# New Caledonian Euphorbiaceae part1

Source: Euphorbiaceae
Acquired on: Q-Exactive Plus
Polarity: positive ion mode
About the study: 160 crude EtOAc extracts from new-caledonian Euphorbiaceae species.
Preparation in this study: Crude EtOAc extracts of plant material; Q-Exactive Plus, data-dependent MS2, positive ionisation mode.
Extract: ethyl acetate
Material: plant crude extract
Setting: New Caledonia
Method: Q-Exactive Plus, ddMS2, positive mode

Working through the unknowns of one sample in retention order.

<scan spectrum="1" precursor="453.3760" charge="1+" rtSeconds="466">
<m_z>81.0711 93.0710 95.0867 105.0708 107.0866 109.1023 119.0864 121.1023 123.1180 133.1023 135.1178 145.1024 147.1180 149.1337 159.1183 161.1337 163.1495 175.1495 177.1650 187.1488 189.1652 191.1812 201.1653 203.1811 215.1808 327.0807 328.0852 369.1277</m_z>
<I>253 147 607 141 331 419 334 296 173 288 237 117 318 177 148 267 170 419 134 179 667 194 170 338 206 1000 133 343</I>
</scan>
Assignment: Small ions: 163.1495 C12H19+, 161.1337 C12H17+, 149.1337 C11H17+, 119.0864 C9H11+, 109.1023 C8H13+, 107.0866 C8H11+, 105.0708 C8H9+, 95.0867 C7H11+, 93.0710 C7H9+, 81.0711 C6H9+.

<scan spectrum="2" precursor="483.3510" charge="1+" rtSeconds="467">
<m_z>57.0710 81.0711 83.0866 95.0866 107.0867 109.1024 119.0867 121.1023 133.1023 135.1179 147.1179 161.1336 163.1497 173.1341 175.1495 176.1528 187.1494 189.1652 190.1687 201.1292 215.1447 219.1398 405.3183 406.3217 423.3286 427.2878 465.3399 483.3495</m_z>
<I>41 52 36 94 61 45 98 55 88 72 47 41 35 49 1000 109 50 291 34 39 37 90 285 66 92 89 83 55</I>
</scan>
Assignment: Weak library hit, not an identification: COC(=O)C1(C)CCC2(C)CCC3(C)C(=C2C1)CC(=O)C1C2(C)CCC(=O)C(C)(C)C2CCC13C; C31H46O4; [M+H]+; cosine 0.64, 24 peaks. Small ions: 119.0867 C9H11+, 107.0867 C8H11+, 95.0866 C7H11+, 81.0711 C6H9+.

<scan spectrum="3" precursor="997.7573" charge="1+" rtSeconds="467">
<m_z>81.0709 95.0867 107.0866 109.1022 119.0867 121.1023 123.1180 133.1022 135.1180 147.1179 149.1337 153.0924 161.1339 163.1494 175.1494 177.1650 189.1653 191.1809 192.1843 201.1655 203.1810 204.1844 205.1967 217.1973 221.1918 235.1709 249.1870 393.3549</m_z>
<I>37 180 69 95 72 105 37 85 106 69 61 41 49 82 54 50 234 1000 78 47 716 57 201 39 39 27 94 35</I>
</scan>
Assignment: Small ions: 163.1494 C12H19+, 149.1337 C11H17+, 119.0867 C9H11+, 109.1022 C8H13+, 107.0866 C8H11+, 95.0867 C7H11+.

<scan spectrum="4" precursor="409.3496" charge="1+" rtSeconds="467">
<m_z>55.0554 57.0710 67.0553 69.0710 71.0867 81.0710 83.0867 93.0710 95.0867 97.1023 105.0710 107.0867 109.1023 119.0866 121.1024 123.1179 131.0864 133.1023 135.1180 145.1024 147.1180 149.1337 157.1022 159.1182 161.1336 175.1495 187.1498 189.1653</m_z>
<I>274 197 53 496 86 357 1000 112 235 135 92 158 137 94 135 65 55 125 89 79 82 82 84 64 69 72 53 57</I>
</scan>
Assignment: Small ions: 161.1336 C12H17+, 157.1022 C12H13+, 149.1337 C11H17+, 131.0864 C10H11+, 119.0866 C9H11+, 109.1023 C8H13+, 107.0867 C8H11+, 105.0710 C8H9+, 97.1023 C7H13+, 95.0867 C7H11+, 93.0710 C7H9+, 83.0867 C6H11+, 81.0710 C6H9+, 71.0867 C5H11+, 69.0710 C5H9+, 67.0553 C5H7+, 57.0710 C4H9+, 55.0554 C4H7+.

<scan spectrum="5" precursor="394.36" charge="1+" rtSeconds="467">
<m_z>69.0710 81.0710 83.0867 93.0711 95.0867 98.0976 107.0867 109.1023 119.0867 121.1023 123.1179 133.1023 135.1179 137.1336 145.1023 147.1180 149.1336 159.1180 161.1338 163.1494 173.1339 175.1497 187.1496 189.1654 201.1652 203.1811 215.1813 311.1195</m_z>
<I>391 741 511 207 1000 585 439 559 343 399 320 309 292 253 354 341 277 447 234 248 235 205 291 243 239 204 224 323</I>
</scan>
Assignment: Small ions: 173.1339 C13H17+, 163.1494 C12H19+, 161.1338 C12H17+, 149.1336 C11H17+, 137.1336 C10H17+, 119.0867 C9H11+, 109.1023 C8H13+, 107.0867 C8H11+, 98.0976 C6H12N+, 95.0867 C7H11+, 93.0711 C7H9+, 83.0867 C6H11+, 81.0710 C6H9+, 69.0710 C5H9+.

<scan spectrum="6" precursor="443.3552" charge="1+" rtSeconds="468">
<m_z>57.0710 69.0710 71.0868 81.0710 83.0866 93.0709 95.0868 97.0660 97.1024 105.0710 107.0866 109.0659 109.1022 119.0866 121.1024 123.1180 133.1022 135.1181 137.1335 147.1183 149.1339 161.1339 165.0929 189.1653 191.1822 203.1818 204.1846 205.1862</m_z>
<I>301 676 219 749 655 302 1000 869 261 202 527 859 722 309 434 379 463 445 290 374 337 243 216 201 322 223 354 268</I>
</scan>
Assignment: Small ions: 161.1339 C12H17+, 149.1339 C11H17+, 137.1335 C10H17+, 119.0866 C9H11+, 109.1022 C8H13+, 109.0659 C7H9O+, 107.0866 C8H11+, 105.0710 C8H9+, 97.1024 C7H13+, 97.0660 C6H9O+, 95.0868 C7H11+, 93.0709 C7H9+, 83.0866 C6H11+, 81.0710 C6H9+, 71.0868 C5H11+, 69.0710 C5H9+, 57.0710 C4H9+.

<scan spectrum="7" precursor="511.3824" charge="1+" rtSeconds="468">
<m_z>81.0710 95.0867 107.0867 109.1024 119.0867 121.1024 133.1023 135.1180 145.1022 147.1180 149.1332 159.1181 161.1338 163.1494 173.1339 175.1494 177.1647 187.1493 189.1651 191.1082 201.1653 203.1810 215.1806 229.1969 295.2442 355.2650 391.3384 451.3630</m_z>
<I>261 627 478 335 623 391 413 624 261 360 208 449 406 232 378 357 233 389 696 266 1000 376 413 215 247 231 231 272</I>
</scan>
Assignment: Small ions: 173.1339 C13H17+, 163.1494 C12H19+, 161.1338 C12H17+, 149.1332 C11H17+, 119.0867 C9H11+, 109.1024 C8H13+, 107.0867 C8H11+, 95.0867 C7H11+, 81.0710 C6H9+.

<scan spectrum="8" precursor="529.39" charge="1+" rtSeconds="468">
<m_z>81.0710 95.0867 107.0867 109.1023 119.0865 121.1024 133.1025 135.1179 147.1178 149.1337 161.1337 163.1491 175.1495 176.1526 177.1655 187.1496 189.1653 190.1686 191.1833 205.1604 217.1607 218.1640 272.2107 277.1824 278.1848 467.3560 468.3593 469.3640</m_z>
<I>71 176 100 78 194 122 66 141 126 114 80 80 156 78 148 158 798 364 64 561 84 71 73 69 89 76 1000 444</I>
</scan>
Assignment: Small ions: 163.1491 C12H19+, 161.1337 C12H17+, 149.1337 C11H17+, 119.0865 C9H11+, 109.1023 C8H13+, 107.0867 C8H11+, 95.0867 C7H11+, 81.0710 C6H9+.

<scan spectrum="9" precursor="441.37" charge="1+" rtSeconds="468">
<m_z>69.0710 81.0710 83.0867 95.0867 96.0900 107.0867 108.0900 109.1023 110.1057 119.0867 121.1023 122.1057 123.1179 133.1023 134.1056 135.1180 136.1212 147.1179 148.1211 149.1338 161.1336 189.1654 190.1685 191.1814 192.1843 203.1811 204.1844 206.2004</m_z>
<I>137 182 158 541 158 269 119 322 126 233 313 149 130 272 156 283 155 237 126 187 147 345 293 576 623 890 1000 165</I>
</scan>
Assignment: Small ions: 161.1336 C12H17+, 149.1338 C11H17+, 119.0867 C9H11+, 109.1023 C8H13+, 107.0867 C8H11+, 95.0867 C7H11+, 83.0867 C6H11+, 81.0710 C6H9+, 69.0710 C5H9+.

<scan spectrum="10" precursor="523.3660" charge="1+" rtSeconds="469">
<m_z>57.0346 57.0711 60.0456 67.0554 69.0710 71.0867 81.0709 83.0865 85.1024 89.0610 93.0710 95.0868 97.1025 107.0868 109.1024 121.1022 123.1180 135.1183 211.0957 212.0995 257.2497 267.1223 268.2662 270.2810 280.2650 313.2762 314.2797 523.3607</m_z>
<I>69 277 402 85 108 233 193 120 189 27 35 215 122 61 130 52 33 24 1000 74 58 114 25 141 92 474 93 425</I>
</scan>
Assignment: Small ions: 109.1024 C8H13+, 107.0868 C8H11+, 97.1025 C7H13+, 95.0868 C7H11+, 85.1024 C6H13+, 83.0865 C6H11+, 81.0709 C6H9+, 71.0867 C5H11+, 69.0710 C5H9+, 67.0554 C5H7+, 60.0456 C2H6NO+, 57.0711 C4H9+, 57.0346 C3H5O+.

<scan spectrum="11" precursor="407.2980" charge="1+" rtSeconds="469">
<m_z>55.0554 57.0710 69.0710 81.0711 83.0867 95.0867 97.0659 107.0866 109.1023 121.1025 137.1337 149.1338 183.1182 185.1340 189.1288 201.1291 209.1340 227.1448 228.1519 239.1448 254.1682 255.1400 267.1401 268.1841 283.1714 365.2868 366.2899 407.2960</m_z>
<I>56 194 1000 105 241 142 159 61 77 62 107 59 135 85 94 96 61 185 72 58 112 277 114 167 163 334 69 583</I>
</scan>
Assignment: Small ions: 149.1338 C11H17+, 137.1337 C10H17+, 109.1023 C8H13+, 107.0866 C8H11+, 97.0659 C6H9O+, 95.0867 C7H11+, 83.0867 C6H11+, 81.0711 C6H9+, 69.0710 C5H9+, 57.0710 C4H9+, 55.0554 C4H7+.

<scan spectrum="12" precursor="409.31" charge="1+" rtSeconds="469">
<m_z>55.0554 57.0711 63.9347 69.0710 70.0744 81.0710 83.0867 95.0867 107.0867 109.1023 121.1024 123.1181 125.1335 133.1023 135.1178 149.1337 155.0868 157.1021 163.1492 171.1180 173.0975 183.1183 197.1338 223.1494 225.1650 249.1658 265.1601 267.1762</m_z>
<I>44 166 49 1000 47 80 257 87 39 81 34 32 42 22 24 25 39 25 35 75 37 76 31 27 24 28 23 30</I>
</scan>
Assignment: Small ions: 171.1180 C13H15+, 109.1023 C8H13+, 95.0867 C7H11+, 83.0867 C6H11+, 81.0710 C6H9+, 69.0710 C5H9+, 57.0711 C4H9+.

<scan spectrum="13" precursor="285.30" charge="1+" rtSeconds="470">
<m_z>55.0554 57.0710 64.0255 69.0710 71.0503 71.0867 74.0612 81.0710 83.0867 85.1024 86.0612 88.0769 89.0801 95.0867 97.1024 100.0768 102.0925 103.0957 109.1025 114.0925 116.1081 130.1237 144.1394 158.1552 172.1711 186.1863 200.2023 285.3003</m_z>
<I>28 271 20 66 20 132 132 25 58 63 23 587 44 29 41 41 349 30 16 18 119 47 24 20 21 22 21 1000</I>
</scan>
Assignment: Small ions: 85.1024 C6H13+, 83.0867 C6H11+, 74.0612 C3H8NO+, 71.0867 C5H11+, 69.0710 C5H9+, 57.0710 C4H9+.

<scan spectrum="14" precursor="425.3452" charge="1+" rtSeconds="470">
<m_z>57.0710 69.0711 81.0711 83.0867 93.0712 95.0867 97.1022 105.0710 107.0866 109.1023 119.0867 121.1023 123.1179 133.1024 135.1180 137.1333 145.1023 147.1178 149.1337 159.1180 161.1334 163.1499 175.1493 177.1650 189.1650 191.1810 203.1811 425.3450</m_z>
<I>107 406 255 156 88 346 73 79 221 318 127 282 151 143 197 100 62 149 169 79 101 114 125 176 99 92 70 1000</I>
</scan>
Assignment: Small ions: 163.1499 C12H19+, 161.1334 C12H17+, 149.1337 C11H17+, 137.1333 C10H17+, 119.0867 C9H11+, 109.1023 C8H13+, 107.0866 C8H11+, 105.0710 C8H9+, 97.1022 C7H13+, 95.0867 C7H11+, 93.0712 C7H9+, 83.0867 C6H11+, 81.0711 C6H9+, 69.0711 C5H9+, 57.0710 C4H9+.

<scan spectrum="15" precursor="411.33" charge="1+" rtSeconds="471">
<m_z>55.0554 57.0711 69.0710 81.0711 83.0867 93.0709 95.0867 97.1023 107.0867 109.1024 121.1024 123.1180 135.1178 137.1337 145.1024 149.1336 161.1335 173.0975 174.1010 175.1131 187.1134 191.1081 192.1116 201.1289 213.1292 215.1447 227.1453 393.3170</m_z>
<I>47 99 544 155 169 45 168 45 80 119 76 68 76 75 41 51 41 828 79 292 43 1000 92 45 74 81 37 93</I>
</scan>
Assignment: Small ions: 149.1336 C11H17+, 137.1337 C10H17+, 109.1024 C8H13+, 107.0867 C8H11+, 95.0867 C7H11+, 83.0867 C6H11+, 81.0711 C6H9+, 69.0710 C5H9+, 57.0711 C4H9+.

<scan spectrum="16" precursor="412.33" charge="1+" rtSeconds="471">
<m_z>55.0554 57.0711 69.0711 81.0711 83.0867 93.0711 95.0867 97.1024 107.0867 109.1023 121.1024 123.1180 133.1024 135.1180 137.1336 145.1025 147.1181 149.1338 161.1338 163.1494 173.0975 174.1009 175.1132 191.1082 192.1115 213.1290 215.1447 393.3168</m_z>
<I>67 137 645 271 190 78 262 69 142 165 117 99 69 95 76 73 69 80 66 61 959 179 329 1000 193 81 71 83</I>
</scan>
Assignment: Small ions: 163.1494 C12H19+, 161.1338 C12H17+, 149.1338 C11H17+, 137.1336 C10H17+, 109.1023 C8H13+, 107.0867 C8H11+, 97.1024 C7H13+, 95.0867 C7H11+, 93.0711 C7H9+, 83.0867 C6H11+, 81.0711 C6H9+, 69.0711 C5H9+, 57.0711 C4H9+, 55.0554 C4H7+.

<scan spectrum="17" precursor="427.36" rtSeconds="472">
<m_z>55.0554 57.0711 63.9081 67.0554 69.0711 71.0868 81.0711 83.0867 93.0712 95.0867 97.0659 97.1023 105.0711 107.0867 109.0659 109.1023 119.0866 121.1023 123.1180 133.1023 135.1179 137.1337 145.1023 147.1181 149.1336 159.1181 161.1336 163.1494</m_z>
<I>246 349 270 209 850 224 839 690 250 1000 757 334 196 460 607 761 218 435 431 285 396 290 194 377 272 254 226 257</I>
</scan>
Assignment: Small ions: 163.1494 C12H19+, 161.1336 C12H17+, 149.1336 C11H17+, 137.1337 C10H17+, 119.0866 C9H11+, 109.1023 C8H13+, 109.0659 C7H9O+, 107.0867 C8H11+, 105.0711 C8H9+, 97.1023 C7H13+, 97.0659 C6H9O+, 95.0867 C7H11+, 93.0712 C7H9+, 83.0867 C6H11+, 81.0711 C6H9+, 71.0868 C5H11+, 69.0711 C5H9+, 67.0554 C5H7+, 57.0711 C4H9+, 55.0554 C4H7+.

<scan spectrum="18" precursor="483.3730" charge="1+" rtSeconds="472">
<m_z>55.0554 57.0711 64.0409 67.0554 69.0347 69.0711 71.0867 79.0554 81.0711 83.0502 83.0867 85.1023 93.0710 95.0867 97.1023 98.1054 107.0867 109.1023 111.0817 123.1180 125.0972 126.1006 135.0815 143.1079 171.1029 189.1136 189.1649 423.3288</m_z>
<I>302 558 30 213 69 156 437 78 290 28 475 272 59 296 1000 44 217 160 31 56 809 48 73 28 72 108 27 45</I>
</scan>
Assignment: Small ions: 135.0815 C9H11O+, 125.0972 C8H13O+, 109.1023 C8H13+, 107.0867 C8H11+, 97.1023 C7H13+, 95.0867 C7H11+, 93.0710 C7H9+, 85.1023 C6H13+, 83.0867 C6H11+, 81.0711 C6H9+, 79.0554 C6H7+, 71.0867 C5H11+, 69.0711 C5H9+, 69.0347 C4H5O+, 67.0554 C5H7+, 57.0711 C4H9+, 55.0554 C4H7+.

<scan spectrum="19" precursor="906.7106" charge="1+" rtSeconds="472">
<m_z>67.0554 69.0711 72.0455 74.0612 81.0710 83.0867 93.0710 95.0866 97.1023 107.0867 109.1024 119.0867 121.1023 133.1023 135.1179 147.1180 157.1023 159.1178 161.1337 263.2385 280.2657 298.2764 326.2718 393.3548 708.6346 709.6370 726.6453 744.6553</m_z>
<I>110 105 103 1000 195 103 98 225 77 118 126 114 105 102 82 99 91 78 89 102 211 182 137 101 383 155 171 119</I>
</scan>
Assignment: Small ions: 161.1337 C12H17+, 157.1023 C12H13+, 119.0867 C9H11+, 109.1024 C8H13+, 107.0867 C8H11+, 97.1023 C7H13+, 95.0866 C7H11+, 93.0710 C7H9+, 83.0867 C6H11+, 81.0710 C6H9+, 74.0612 C3H8NO+, 72.0455 C3H6NO+, 69.0711 C5H9+, 67.0554 C5H7+.
